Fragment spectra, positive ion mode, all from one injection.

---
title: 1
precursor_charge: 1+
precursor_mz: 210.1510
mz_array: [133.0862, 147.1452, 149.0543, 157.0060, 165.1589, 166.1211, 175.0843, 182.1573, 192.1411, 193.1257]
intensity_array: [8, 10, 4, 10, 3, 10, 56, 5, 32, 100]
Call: The ion is C12H20NO2+. tR 18.4 min.

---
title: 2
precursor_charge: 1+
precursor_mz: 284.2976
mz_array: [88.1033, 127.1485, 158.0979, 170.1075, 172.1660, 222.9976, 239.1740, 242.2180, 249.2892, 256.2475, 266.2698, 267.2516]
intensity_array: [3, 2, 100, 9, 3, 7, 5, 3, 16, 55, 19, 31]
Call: Tentative composition C18H38NO+. Some main peaks are unassigned, so the spectrum may be mixed. tR 18.3 min.

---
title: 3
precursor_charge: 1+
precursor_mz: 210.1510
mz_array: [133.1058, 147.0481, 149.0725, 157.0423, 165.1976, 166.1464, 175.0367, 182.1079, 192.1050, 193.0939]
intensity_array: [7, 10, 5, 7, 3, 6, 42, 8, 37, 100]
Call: Tentative composition C12H20NO2+. Some main peaks are unassigned, so the spectrum may be mixed. tR 18.4 min.

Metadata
Organism or sample type: Mus musculus
MS platform: LTQ Orbitrap Velos
Preparation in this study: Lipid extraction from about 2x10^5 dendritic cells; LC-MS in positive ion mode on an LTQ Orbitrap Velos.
Time: 4 h
Material: dendritic cells
Treatment: mock inoculum
Method: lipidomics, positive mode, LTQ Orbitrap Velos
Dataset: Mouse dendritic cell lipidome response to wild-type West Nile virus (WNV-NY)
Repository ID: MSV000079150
